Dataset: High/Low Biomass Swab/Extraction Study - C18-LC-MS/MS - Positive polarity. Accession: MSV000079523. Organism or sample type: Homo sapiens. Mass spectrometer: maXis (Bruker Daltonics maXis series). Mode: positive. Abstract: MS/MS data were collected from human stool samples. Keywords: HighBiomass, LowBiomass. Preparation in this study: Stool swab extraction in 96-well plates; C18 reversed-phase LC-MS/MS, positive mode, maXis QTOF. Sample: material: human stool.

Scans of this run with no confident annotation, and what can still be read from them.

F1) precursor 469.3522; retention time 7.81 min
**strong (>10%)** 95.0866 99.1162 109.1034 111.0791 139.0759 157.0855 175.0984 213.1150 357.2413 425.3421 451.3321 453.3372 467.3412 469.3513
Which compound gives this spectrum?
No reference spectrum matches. No formula scored well. By mass alone: 99.1162 C7H15+, 95.0866 C7H11+.

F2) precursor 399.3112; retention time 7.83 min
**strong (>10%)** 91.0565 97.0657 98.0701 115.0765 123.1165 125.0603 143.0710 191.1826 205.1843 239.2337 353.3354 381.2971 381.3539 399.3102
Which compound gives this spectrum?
Ion formula probably C23H43O5+. Estimated probability 0.81.
Assigned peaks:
  97.0657 = C6H9O+
  115.0765 = C6H11O2+
  123.1165 = C9H15+
  125.0603 = C7H9O2+
  143.0710 = C7H11O3+
  381.2971 = C23H41O4+ (loss of H2O)
  399.3102 = C23H43O5+ precursor

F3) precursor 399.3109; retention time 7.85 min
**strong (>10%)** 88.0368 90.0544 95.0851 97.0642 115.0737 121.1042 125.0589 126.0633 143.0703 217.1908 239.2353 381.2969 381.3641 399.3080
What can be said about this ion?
Ion formula probably C23H43O5+. Estimated probability 0.83.
Assigned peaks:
  95.0851 = C7H11+
  97.0642 = C6H9O+
  125.0589 = C7H9O2+
  143.0703 = C7H11O3+
  239.2353 = C16H31O+
  381.2969 = C23H41O4+ (loss of H2O)
  399.3080 = C23H43O5+ precursor

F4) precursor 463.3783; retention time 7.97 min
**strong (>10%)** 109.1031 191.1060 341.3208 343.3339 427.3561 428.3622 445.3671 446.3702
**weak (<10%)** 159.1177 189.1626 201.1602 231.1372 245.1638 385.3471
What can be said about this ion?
Ion formula probably C29H51O4+. Estimated probability 0.81.
Assigned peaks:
  159.1177 = C12H15+
  189.1626 = C14H21+
  191.1060 = C12H15O2+
  231.1372 = C15H19O2+
  341.3208 = C25H41+
  343.3339 = C25H43+
  385.3471 = C27H45O+ (loss of C2H6O3)
  427.3561 = C29H47O2+ (loss of 2 H2O)
  445.3671 = C29H49O3+ (loss of H2O)

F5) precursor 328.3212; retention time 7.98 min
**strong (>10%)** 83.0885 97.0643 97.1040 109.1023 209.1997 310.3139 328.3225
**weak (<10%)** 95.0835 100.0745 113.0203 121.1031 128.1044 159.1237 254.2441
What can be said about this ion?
Ion formula probably C20H42NO2+.

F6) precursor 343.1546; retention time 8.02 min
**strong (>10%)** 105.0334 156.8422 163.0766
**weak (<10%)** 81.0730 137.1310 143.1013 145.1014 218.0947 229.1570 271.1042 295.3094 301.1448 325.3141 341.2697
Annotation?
[M+H]+ of C20H22O5; best candidate, uncertain: Di(propylene glycol) dibenzoate, CC(COCC(C)OC(=O)c1ccccc1)OC(=O)c1ccccc1. Estimated probability 0.54.
Assigned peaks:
  105.0334 = C7H5O+
  145.1014 = C11H13+
  163.0766 = C10H11O2+
  229.1570 = C16H21O+
  301.1448 = C18H21O4+ (loss of C2H2O)
Possible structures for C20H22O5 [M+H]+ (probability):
  Di(propylene glycol) dibenzoate, CC(COCC(C)OC(=O)c1ccccc1)OC(=O)c1ccccc1 (54%)
  2-(2-benzoyloxypropoxy)propyl benzoate, CC(COC(=O)c1ccccc1)OCC(C)OC(=O)c1ccccc1 (7%)
  3-(3-benzoyloxypropoxy)propyl benzoate, O=C(OCCCOCCCOC(=O)c1ccccc1)c1ccccc1 (5%)
  none of these (34%)

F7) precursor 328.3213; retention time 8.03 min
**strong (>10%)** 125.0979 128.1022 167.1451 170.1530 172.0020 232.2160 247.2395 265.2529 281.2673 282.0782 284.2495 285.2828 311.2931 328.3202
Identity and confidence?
Ion formula C20H42NO2+; adduct and structure open. Much of the strong signal is not assigned to this ion.

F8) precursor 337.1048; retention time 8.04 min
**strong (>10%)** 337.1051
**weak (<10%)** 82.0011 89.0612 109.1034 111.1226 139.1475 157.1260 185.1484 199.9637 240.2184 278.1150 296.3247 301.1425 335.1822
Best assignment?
Ion formula probably C18H18NaO5+. Another ion of the same compound would help confirm this.

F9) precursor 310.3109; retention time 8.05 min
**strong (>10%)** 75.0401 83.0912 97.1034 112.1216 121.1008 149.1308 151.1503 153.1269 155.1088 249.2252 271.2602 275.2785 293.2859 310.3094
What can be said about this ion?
Ion formula probably C20H40NO+. Much of the strong signal is not assigned to this ion.

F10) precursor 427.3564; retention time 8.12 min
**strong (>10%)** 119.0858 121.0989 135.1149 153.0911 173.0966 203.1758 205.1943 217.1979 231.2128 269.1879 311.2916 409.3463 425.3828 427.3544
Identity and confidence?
Ion formula probably C29H47O2+.

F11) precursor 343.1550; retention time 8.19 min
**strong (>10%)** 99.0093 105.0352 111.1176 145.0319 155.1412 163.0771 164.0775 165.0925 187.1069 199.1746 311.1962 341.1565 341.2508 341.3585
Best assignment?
Ion formula probably C20H23O5+. Much of the strong signal is not assigned to this ion.

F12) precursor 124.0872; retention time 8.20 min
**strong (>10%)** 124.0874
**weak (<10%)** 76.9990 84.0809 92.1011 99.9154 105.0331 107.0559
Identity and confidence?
Ion formula C6H10N3+; adduct and structure open. This scan alone may not settle the call.

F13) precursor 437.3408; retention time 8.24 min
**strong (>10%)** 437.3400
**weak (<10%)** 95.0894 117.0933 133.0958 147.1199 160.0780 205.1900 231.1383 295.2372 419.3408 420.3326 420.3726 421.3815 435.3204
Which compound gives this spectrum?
Ion formula probably C30H45O2+. This scan alone may not settle the call.

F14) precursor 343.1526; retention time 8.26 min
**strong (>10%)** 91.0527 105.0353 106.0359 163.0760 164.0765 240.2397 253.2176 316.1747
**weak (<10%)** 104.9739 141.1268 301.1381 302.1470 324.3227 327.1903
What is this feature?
[M+H]+ of C20H22O5; probably Di(propylene glycol) dibenzoate, CC(COCC(C)OC(=O)c1ccccc1)OC(=O)c1ccccc1 or a near isomer.

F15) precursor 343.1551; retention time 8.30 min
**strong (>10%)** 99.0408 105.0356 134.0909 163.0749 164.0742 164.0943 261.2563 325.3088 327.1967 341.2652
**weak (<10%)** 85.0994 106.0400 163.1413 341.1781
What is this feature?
[M+H]+ of C20H22O5; best candidate, uncertain: Di(propylene glycol) dibenzoate, CC(COCC(C)OC(=O)c1ccccc1)OC(=O)c1ccccc1. Much of the strong signal is not assigned to this ion.
